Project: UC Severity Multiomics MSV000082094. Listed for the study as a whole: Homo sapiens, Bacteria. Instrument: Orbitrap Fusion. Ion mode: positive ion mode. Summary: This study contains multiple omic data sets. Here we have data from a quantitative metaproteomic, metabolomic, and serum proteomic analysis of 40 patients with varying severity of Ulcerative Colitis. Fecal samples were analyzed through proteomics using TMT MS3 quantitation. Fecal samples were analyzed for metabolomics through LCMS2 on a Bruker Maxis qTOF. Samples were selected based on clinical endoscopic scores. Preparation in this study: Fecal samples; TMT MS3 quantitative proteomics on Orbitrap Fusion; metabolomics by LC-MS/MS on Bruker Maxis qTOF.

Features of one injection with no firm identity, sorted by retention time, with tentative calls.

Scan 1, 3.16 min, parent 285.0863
[267.0769, 100][C15H11N2O3+ loss of H2O] [223.0854, 53][C14H11N2O+ loss of CH2O3] [239.0795, 41][C14H11N2O2+ loss of CH2O2] [211.0869, 36][C13H11N2O+ loss of C2H2O3] [268.0760, 22] [285.0891, 16] [224.0952, 14] [240.0790, 12] [212.0891, 10] [170.0589, 10][C11H8NO+] [148.0327, 9] [183.0919, 8][C12H11N2+] [194.0754, 8] [121.0333, 8] [221.0732, 7] [147.0534, 7][C8H7N2O+] [110.0513, 6] [95.0859, 6] [172.0990, 6] [109.0761, 6] [203.1261, 6] [225.0948, 6]
Interpretation: Likely formula C15H12N2O4 ([M+H]+, ion C15H13N2O4+). Confidence 0.89.
Chance of each structure for C15H12N2O4 [M+H]+: Cc1ncc(CO)c(-c2nc3ccccc3c(=O)o2)c1O (in silico): 7%; Griseoluteic acid, COc1ccc(CO)c2nc3cccc(C(=O)O)c3nc12: 4%; not listed: 89%

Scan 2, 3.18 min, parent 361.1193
[150.0362, 100][C8H8NS+] [117.0575, 73] [178.0325, 53][C9H8NOS+] [121.0647, 49][C8H9O+] [149.0594, 22][C9H9O2+] [109.0092, 18][C6H5S+] [138.0365, 15][C7H8NS+] [136.0229, 13] [148.0211, 12][C8H6NS+] [151.0404, 10] [124.0217, 10][C6H6NS+] [106.0634, 10][C7H8N+] [179.0314, 9] [193.0415, 8][C9H9N2OS+] [226.0574, 8] [162.0533, 8][C9H8NO2+] [131.0581, 7] [177.0473, 6][C9H9N2S+] [268.0756, 6] [118.0608, 6] [184.0908, 6] [94.0691, 5]
Interpretation: Likely formula C18H20N2O4S ([M+H]+, ion C18H21N2O4S+). Likely class: Benzothiazepines. Confidence 0.84.
Chance of each structure for C18H20N2O4S [M+H]+: COc1ccc(C2Sc3ccccc3N(CCNO)C(=O)C2O)cc1 (in silico): 19%; not listed: 81%

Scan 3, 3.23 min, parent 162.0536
[89.0385, 100][C7H5+ loss of C2H3NO2] [116.0491, 73][C8H6N+ loss of CH2O2] [144.0453, 17] [100.0167, 11] [134.0606, 11][C8H8NO+ loss of CO] [90.0375, 9] [117.0488, 7] [131.0580, 7] [117.0683, 6] [99.0206, 5] [98.0156, 5]
Interpretation: [M+H]+ of C9H7NO2; best candidate, uncertain: 2,4-Quinolinediol, Oc1cc(O)c2ccccc2n1. Likely class: Quinolines and derivatives. Confidence 0.61.
Chance of each structure for C9H7NO2 [M+H]+: 2,4-Quinolinediol, Oc1cc(O)c2ccccc2n1: 61%; 2,8-Quinolinediol, O=c1ccc2cccc(O)c2[nH]1: 4%; not listed: 35%

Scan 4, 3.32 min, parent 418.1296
[261.1220, 100] [262.1208, 46][C18H16NO+] [293.1130, 32] [418.1270, 24][C22H20N5O2S+ (precursor)] [235.1074, 9] [260.1149, 9] [263.1240, 8] [294.1194, 7] [354.1690, 7][C22H20N5+ loss of O2S] [234.1108, 6] [236.1134, 4] [170.0857, 4] [355.1720, 3]
Interpretation: Best ion formula, uncertain: C22H20N5O2S+. Confidence 0.54.

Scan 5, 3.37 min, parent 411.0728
[393.0630, 100][C19H13N4O4S+ loss of H2O] [236.0563, 41] [329.0995, 40] [268.0454, 25] [394.0612, 24] [301.1045, 21] [285.1093, 17] [235.0459, 11][C9H7N4O4+] [330.0979, 11] [349.0731, 11][C18H13N4O2S+ loss of CH2O3] [179.0448, 10][C8H7N2O3+] [161.0307, 10] [169.0741, 9] [300.0966, 8] [302.1018, 8] [213.0629, 7] [374.0671, 7] [244.0989, 6] [237.0583, 6] [233.0956, 6][C17H13O+] [192.0638, 5][C10H10NO3+] [273.1165, 5]
Interpretation: Best ion formula, uncertain: C19H15N4O5S+. Confidence 0.54.

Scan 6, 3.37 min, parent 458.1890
[299.0989, 100] [317.1087, 83] [136.0749, 51][C8H10NO+] [138.0906, 43][C8H12NO+] [286.0693, 34][C15H12NO5+] [300.0988, 30] [304.0790, 22][C15H14NO6+] [318.1091, 20] [301.0800, 19][C15H13N2O5+] [321.1025, 15] [215.1333, 14] [320.1019, 13] [303.0915, 12] [139.0925, 11] [124.0735, 11] [178.0278, 11] [302.0829, 9] [198.0242, 8] [319.0875, 8] [122.0599, 8][C7H8NO+] [152.0668, 8][C3H10N3O4+] [281.0853, 7]
Interpretation: Best ion formula, uncertain: C23H28N3O7+. Confidence 0.82.

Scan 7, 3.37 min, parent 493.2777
[265.0827, 100] [493.2753, 54][C28H37N4O4+ (precursor)] [251.0688, 31][C16H11O3+] [155.1197, 27] [159.1126, 23][C7H15N2O2+] [205.0982, 23] [229.2008, 23][C11H25N4O+] [188.0664, 20][C6H10N3O4+] [464.2503, 15][C27H34N3O4+ loss of CH3N] [306.1397, 14] [112.1131, 11] [150.0977, 10] [322.1440, 10][C20H20NO3+] [476.2585, 9] [171.1460, 9] [129.1382, 9][C7H17N2+] [266.0909, 9][C15H12N3O2+] [450.2380, 9][C26H32N3O4+ loss of C2H5N] [187.1068, 8][C8H15N2O3+] [159.0907, 8][C10H11N2+] [173.1284, 7][C8H17N2O2+] [203.1066, 7][C13H15O2+]
Interpretation: Best ion formula, uncertain: C28H37N4O4+. The call may need more than this one scan. Confidence 0.71.
Chance of each structure for C28H36N4O4 [M+H]+: O=C1C2c3cc(ccc3OC2c2ccc(O)cc2)C2CC(O)=NCCCN1CCCCNCCCN2: 26%; O=C1CC2NCCCNCCCCN(CCCN1)C(=O)C=Cc1ccc(O)c(c1)Oc1ccc2cc1: 6%; O=C1CC2NCCCNCCCCN(CCCN1)C(=O)C1c3c(cccc32)OC1c1ccc(O)cc1: 4%; not listed: 64%

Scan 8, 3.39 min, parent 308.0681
[110.0478, 100] [200.0825, 75] [134.0601, 53][C8H8NO+] [242.0922, 52][C13H12N3O2+ loss of H2O2S] [108.0451, 29][C6H6NO+] [82.0535, 24] [201.0653, 15][C11H9N2O2+] [199.0747, 12] [111.0535, 12] [183.0540, 10][C11H7N2O+] [94.0669, 9] [92.0508, 8] [93.0570, 6] [93.0336, 6][C6H5O+] [156.0124, 6] [136.0772, 6] [135.0646, 6] [109.0409, 6] [140.0174, 6] [243.0961, 5] [106.0650, 4][C7H8N+] [198.0217, 4][C8H8NO3S+]
Interpretation: [M+H]+ of C13H13N3O4S; best candidate, uncertain: N-[4-[(3-hydroxy-2-pyridinyl)sulfamoyl]phenyl]acetamide, CC(=O)Nc1ccc(S(=O)(=O)Nc2ncccc2O)cc1. Likely class: Benzene and substituted derivatives. Confidence 0.60.
Chance of each structure for C13H13N3O4S [M+H]+: N-[4-[(3-hydroxy-2-pyridinyl)sulfamoyl]phenyl]acetamide, CC(=O)Nc1ccc(S(=O)(=O)Nc2ncccc2O)cc1: 60%; N-[4-[(5-hydroxy-2-pyridinyl)sulfamoyl]phenyl]acetamide, CC(=O)Nc1ccc(S(=O)(=O)Nc2ccc(O)cn2)cc1: 8%; not listed: 32%

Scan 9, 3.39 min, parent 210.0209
[148.0208, 100][C8H6NS+ loss of CH2O3] [136.0219, 52][C7H6NS+ loss of C2H2O3] [167.0731, 35] [164.0138, 32] [192.0114, 14][C9H6NO2S+ loss of H2O] [182.0813, 14] [139.0542, 12] [168.0712, 11] [140.0525, 9] [108.0436, 9][C6H6NO+] [149.0247, 9] [104.0477, 8][C7H6N+] [109.0090, 8][C6H5S+] [166.0645, 8] [210.0177, 7] [137.0264, 7] [105.0698, 7] [206.0787, 7] [106.9965, 7] [121.0113, 6][C7H5S+ loss of C2H3NO3] [134.9946, 6] [150.0469, 5]
Interpretation: Likely formula C9H7NO3S ([M+H]+, ion C9H8NO3S+). Confidence 0.87.

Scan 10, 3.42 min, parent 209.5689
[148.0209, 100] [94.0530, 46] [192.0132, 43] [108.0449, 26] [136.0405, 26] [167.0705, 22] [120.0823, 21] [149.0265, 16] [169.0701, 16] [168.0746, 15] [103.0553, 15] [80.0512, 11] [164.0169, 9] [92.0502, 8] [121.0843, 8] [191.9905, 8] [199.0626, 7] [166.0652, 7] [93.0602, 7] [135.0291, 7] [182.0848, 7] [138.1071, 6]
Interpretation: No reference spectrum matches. No confident formula.

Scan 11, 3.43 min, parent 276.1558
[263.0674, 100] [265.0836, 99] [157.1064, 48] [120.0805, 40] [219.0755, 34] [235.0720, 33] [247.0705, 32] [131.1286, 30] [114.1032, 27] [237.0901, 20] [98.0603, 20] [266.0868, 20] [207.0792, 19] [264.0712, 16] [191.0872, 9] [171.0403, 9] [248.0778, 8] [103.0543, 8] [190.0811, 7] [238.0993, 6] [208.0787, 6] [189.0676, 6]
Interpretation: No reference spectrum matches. No confident formula. Mass differences fit C6H10O5 to 114.1032. Small ions: 131.1286 C5H15N4+, 120.0805 C8H10N+. Commonly read as 120.0805 (phenylalanine immonium), though other structures fit.

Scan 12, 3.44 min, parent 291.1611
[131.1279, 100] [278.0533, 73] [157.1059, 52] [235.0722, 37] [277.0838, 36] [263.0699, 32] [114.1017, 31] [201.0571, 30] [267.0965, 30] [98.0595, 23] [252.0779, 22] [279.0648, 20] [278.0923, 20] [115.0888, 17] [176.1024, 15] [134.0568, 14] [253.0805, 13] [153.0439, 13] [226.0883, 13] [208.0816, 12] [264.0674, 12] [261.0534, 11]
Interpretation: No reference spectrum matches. No confident formula. Small ions: 131.1279 C5H15N4+.

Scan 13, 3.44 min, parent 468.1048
[292.0714, 100] [198.0186, 88] [226.0955, 54][C13H12N3O+] [134.0571, 39] [299.0987, 26] [293.0732, 19] [317.1069, 16] [199.0241, 13] [108.0430, 11][C6H6NO+] [156.0101, 10][C6H6NO2S+] [162.0637, 9] [227.1031, 9] [184.0865, 9][C11H10N3+] [120.0809, 8][C8H10N+] [182.0786, 8] [150.0501, 7][C3H8N3O4+] [152.0703, 7][C8H10NO2+] [225.0920, 7] [351.1941, 7] [186.0982, 6] [315.0976, 6] [200.0161, 6][C11H6NOS+]
Interpretation: Likely formula C19H21N3O9S ([M+H]+, ion C19H22N3O9S+). This scan alone may not settle the call. Confidence 0.84.
Chance of each structure for C19H21N3O9S [M+H]+: CC(=O)Nc1ccc(S(=O)(=O)N(c2ccccn2)C2OC(C(=O)O)C(O)C(O)C2O)cc1 (in silico): 18%; not listed: 82%

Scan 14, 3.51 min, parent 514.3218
[187.1084, 100][C8H15N2O3+] [197.1284, 20][C10H17N2O2+] [188.1083, 12] [215.1396, 11][C10H19N2O3+] [187.1455, 8] [183.1483, 8][C10H19N2O+] [328.1542, 5] [86.0976, 5] [216.1025, 3] [155.0959, 3] [172.0722, 3]
Interpretation: Likely formula C24H43N5O7 ([M+H]+, ion C24H44N5O7+). This scan alone may not settle the call. Confidence 0.74.

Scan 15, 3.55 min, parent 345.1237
[178.0302, 100][C9H8NOS+] [150.0363, 59][C8H8NS+] [109.0108, 12][C6H5S+] [179.0330, 11] [151.0390, 7] [107.0500, 4] [120.0799, 4] [182.0625, 3]
Interpretation: [M+H]+ of C18H20N2O3S, probably CNCCN1C(=O)C(O)C(c2ccc(O)cc2)Sc2ccccc21. Confidence 0.70.
Chance of each structure for C18H20N2O3S [M+H]+: CNCCN1C(=O)C(O)C(c2ccc(O)cc2)Sc2ccccc21: 70%; not listed: 30%

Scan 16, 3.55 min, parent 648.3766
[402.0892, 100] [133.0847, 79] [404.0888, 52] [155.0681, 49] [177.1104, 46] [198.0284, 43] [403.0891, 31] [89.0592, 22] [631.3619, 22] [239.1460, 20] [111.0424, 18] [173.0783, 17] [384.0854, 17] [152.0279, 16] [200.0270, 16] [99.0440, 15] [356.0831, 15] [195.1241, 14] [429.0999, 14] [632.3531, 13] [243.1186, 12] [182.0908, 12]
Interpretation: Composition C28H58NO15+; not identified further. This scan alone may not settle the call.

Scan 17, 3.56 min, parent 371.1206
[335.1004, 100][C19H15N2O4+ loss of 2 H2O] [353.1089, 81][C19H17N2O5+ loss of H2O] [336.0995, 20] [291.1087, 16] [354.1110, 15] [265.0572, 15] [292.1122, 10] [307.1082, 9][C18H15N2O3+ loss of CH2O2 + H2O] [312.1148, 9] [177.0681, 8][C14H9+] [198.1586, 8] [290.1125, 8] [343.1020, 8] [154.0443, 8] [161.0557, 8][C5H9N2O4+] [292.0501, 8] [214.1096, 8] [325.1253, 8] [269.0671, 7] [204.1578, 7] [340.0775, 7][C18H14NO6+ loss of CH5N] [221.1663, 7]
Interpretation: Best ion formula, uncertain: C19H19N2O6+. This scan alone may not settle the call. Confidence 0.79.

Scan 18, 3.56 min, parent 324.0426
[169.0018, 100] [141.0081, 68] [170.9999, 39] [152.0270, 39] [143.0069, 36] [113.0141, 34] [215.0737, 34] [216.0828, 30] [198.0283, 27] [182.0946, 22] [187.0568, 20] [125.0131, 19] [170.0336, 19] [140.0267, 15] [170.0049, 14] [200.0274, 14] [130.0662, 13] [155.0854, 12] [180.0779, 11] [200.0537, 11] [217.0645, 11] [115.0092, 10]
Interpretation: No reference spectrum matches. No confident formula.

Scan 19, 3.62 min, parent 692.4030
[133.0864, 100][C6H13O3+] [155.0678, 29] [177.1109, 26][C8H17O4+] [89.0595, 23][C4H9O2+] [675.3785, 22][C30H59O16+ loss of NH3] [199.1017, 18] [87.0469, 18] [111.0435, 16][C6H7O2+] [305.1562, 14][C14H25O7+] [137.0589, 13][C8H9O2+] [99.0424, 12][C5H7O2+] [217.1059, 11][C10H17O5+] [173.0791, 10][C8H13O4+] [261.1337, 8][C12H21O6+] [265.1611, 8][C12H25O6+] [676.3722, 8][C29H58NO16+ loss of CH4] [367.1967, 8] [195.1251, 7] [243.1198, 7][C12H19O5+] [178.1167, 7] [127.0412, 7] [113.0606, 7][C6H9O2+]
Interpretation: Likely formula C30H58O16 ([M+NH4]+, ion C30H62NO16+). This scan alone may not settle the call. Confidence 0.83.
Chance of each structure for C30H58O16 [M+NH4]+: OCCOCCOCCOCCOCCOCCOC1COC2C(OCCOCCOCCOCCOCCOCCO)COC12 (in silico): 7%; O=C(O)CCCCC(=O)OCCOCCOCCOCCOCCOCCOCCOCCOCCOCCOCCOCCO: 3%; O=C(CCCCC(=O)OCCOCCOCCOCCOCCOCCO)OCCOCCOCCOCCOCCOCCO (in silico): 3%; not listed: 87%

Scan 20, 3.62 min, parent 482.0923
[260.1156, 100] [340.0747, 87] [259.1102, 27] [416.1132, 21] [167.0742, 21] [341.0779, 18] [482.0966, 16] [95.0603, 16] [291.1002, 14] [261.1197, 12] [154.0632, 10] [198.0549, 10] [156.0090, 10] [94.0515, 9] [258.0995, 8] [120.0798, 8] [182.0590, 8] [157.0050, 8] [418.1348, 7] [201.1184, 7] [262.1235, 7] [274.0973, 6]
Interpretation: Composition C22H20N5O4S2+; not identified further.

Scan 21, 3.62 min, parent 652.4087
[133.0866, 100][C6H13O3+ (*CCOCCOCCO)] [89.0609, 42] [177.1107, 32][C8H17O4+ (*CCOCCOCCOCCO)] [221.1343, 31] [134.0920, 16] [117.0930, 13] [178.0339, 13][C5H8NO6+] [175.0954, 9][C8H15O4+] [279.1328, 9] [178.1119, 9] [213.1138, 8] [314.1531, 8][C22H20NO+] [287.1516, 8] [316.1763, 8][C15H26NO6+] [635.3741, 8] [345.1270, 7] [131.0725, 7] [271.0986, 7] [265.1624, 7][C12H25O6+ (*CCOCCOCCOCCOCCOCCO)] [157.0845, 7][C8H13O3+] [402.1056, 7] [196.0577, 7]
Interpretation: [M+NH4]+ of C28H58O15, probably HO-PEG14-OH, OCCOCCOCCOCCOCCOCCOCCOCCOCCOCCOCCOCCOCCOCCO. Likely class: Organooxygen compounds. Confidence 0.85.
Chance of each structure for C28H58O15 [M+NH4]+: HO-PEG14-OH, OCCOCCOCCOCCOCCOCCOCCOCCOCCOCCOCCOCCOCCOCCO: 85%; not listed: 15%

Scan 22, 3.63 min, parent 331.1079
[178.0312, 100][C9H8NOS+] [150.0354, 66][C8H8NS+] [109.0093, 21][C6H5S+] [177.0762, 14] [195.0571, 12][C9H11N2OS+] [119.0710, 10][C5H11O3+] [107.0462, 10] [152.0511, 9][C8H10NS+] [136.0200, 9][C7H6NS+] [178.0839, 8][C10H12NO2+] [124.0208, 8][C6H6NS+] [179.0304, 7] [180.0311, 5] [118.0674, 4][C5H12NS+] [106.0616, 4] [286.0938, 3] [151.0428, 3] [197.0765, 3]
Interpretation: [M+H]+ of C17H18N2O3S; best candidate, uncertain: NCCN1C(=O)C(O)C(c2ccc(O)cc2)Sc2ccccc21. Confidence 0.69.
Chance of each structure for C17H18N2O3S [M+H]+: NCCN1C(=O)C(O)C(c2ccc(O)cc2)Sc2ccccc21: 69%; not listed: 31%
